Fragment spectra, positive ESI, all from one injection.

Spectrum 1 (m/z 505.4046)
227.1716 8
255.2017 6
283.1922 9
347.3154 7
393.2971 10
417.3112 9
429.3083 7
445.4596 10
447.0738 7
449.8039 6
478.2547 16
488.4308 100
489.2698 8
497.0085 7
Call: Ion formula probably C30H53N2O4+. A better scan would help confirm this. Much of the strong signal is not assigned to this ion. Elutes at 87.4 min.

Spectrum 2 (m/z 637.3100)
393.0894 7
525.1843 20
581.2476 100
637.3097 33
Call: Losses from the precursor: C4H8 to 581.2476. Candidate ion formulas, none certain: C29H49O15+, score 0.15; C33H49O10S+, score 0.15. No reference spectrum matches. Elutes at 87.2 min.

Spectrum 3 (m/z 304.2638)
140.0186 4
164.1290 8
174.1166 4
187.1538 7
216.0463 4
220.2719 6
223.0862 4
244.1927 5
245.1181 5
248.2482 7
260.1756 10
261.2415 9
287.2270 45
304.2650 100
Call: Composition C18H35NNaO+; not identified further. This ion alone may not settle the call. Elutes at 86.6 min.

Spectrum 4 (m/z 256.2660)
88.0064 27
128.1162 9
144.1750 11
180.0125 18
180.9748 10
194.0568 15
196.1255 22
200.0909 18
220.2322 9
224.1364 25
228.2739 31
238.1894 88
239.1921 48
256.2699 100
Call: No confident formula. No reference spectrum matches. Elutes at 86.6 min.

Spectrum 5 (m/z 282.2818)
95.0863 9 C7H11+
97.1020 15 C7H13+
100.0765 7 C5H10NO+
109.1020 7 C8H13+
111.1178 11 C8H15+
114.0922 12 C6H12NO+
121.1021 6 C9H13+
128.1080 9 C7H14NO+
135.1178 10 C10H15+
142.1238 6 C8H16NO+
149.1335 9 C11H17+
247.2440 31 C18H31+ loss of H2O + NH3
265.2548 28 C18H33O+ loss of NH3
282.2812 100 C18H36NO+ precursor
Call: A weak lead: FA 18:1 amide, C18H35NO, [M+H]+. Elutes at 86.7 min.

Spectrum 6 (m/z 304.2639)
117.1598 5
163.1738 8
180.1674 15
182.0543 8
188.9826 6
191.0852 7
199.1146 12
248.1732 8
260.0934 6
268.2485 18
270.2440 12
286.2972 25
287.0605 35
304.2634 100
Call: Composition C18H35NNaO+; not identified further. This ion alone may not settle the call. Elutes at 87.7 min.

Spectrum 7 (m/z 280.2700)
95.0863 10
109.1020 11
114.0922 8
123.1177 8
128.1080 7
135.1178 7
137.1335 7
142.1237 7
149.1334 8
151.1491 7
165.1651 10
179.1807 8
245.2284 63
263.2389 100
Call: No confident formula. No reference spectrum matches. Elutes at 87.5 min.

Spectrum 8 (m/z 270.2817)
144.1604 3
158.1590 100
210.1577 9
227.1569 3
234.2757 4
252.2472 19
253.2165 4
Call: Ion formula probably C17H36NO+. A better scan would help confirm this. Much of the strong signal is not assigned to this ion. Elutes at 86.6 min.

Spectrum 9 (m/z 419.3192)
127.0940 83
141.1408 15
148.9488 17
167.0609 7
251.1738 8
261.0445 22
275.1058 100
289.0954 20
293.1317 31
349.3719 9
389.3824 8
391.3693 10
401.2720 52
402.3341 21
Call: Ion formula probably C26H43O4+. Much of the strong signal is not assigned to this ion. Elutes at 87.6 min.

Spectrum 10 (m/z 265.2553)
95.0863 9 C7H11+
97.0656 3 C6H9O+
97.1020 10 C7H13+
109.1020 7 C8H13+
111.0813 4 C7H11O+
111.1177 7 C8H15+
121.1021 6 C9H13+
123.1178 5 C9H15+
135.1178 7 C10H15+
137.1334 3 C10H17+
149.1335 6 C11H17+
163.1492 3 C12H19+
247.2439 17 C18H31+ loss of H2O
265.2546 100 C18H33O+ precursor
Call: Composition C18H33O+; not identified further. Elutes at 87.3 min.

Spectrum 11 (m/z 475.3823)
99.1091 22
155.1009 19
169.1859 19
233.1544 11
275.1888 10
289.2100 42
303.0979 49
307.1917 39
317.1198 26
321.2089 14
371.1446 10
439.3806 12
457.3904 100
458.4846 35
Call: Ion formula probably C30H51O4+. Much of the strong signal is not assigned to this ion. Elutes at 86.3 min.

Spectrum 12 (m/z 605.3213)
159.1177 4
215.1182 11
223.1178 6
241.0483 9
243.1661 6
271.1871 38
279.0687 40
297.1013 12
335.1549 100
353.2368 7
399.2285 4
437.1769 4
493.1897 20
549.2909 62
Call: Composition C33H51O6P2+; not identified further. A better scan would help confirm this. Elutes at 87.4 min.

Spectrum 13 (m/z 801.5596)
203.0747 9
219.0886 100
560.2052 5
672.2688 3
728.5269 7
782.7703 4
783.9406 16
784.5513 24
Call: Likely Irganox 3114, CC(C)(C)c1cc(Cn2c(=O)n(Cc3cc(C(C)(C)C)c(O)c(C(C)(C)C)c3)c(=O)n(Cc3cc(C(C)(C)C)c(O)c(C(C)(C)C)c3)c2=O)cc(C(C)(C)C)c1O or a close isomer (C48H69N3O6, [M+NH4]+). A better scan would help confirm this. Elutes at 87.7 min.
Chance of each structure for C48H69N3O6 [M+NH4]+: Irganox 3114, CC(C)(C)c1cc(Cn2c(=O)n(Cc3cc(C(C)(C)C)c(O)c(C(C)(C)C)c3)c(=O)n(Cc3cc(C(C)(C)C)c(O)c(C(C)(C)C)c3)c2=O)cc(C(C)(C)C)c1O, p=33%; not listed, p=67%

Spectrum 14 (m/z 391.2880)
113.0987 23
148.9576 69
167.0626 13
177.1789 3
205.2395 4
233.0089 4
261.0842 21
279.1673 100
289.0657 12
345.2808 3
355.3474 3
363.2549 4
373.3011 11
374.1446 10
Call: Ion formula probably C24H39O4+. Much of the strong signal is not assigned to this ion. Elutes at 86.5 min.

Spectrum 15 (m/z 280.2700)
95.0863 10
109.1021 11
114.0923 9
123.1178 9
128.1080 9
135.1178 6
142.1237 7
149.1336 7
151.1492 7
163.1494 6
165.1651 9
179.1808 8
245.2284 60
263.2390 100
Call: No confident formula. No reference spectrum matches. Elutes at 86.4 min.

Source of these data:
Sample origin: Mus musculus
MS platform: LTQ Orbitrap Velos
Preparation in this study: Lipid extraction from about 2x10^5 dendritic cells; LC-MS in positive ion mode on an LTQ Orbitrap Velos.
Time: 12 h
Treatment: mock inoculum
Material: dendritic cells
Method: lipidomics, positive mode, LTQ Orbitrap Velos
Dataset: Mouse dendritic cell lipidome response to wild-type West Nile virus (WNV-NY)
